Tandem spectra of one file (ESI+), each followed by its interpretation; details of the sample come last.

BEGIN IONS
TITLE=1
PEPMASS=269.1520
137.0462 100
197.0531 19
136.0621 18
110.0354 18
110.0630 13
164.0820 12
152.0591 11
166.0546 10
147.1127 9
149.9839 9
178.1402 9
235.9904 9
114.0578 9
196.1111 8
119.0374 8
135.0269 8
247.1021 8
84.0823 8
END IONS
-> Fragments with one fitting formula: 147.1127 C6H15N2O2+. Retention time: 0.5 min.

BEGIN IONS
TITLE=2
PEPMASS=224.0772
178.0726 100 C7H8N5O+
135.0311 55
153.0409 42 C5H5N4O2+
179.0580 34
161.0446 28 C7H5N4O+
120.0819 22
123.0943 21
95.0628 19
162.0534 15 C7H6N4O+•
152.0491 14
136.0473 12
128.0449 12 C4H6N3O2+
100.0664 11
175.1160 11
84.0840 10
97.0261 10 C3H3N3O+•
91.0550 10
181.1000 10
END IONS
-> Tentatively N2-Carboxyethyl-guanine, O=C(O)CCNc1nc2nc[nH]c2c(=O)[nH]1 or a related isomer (C8H9N5O3, [M+H]+). Retention time: 0.7 min.
Structure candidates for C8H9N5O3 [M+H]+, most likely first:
N2-Carboxyethyl-guanine, O=C(O)CCNc1nc2nc[nH]c2c(=O)[nH]1, p=47%
2-[(6-oxo-1,7-dihydropurin-2-yl)amino]propanoic acid, CC(Nc1nc2nc[nH]c2c(=O)[nH]1)C(=O)O, p=18%
something else, p=35%

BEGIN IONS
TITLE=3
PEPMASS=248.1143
215.0803 100 C10H9N5O+•
248.1124 84 precursor
230.1033 67 C11H12N5O+
202.0720 60 C9H8N5O+
217.0977 34
189.1017 30
214.0705 21
216.0761 18
110.0706 16 C5H8N3+
218.1005 14
231.1080 12
166.0708 11
132.0866 11
203.0794 10 C9H9N5O+•
170.1052 10
186.0156 10
148.0489 10
175.1047 10
END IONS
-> C11H14N5O2+; most likely C11H13N5O2 as [M+H]+. No structure assigned. A better scan would help confirm this. Retention time: 1.2 min.
Structure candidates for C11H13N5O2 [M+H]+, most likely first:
CC(CO)c1cn2c3nc[nH]c3c(=O)n(C)c2n1 (in silico), p=11%
something else, p=89%

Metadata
Organism or sample type: Mus musculus
Acquired on: impact
Genotype: ApoE knockout
Material: feces
Study: ApoE-Knockout Mice Hypoxia Antibiotics
MassIVE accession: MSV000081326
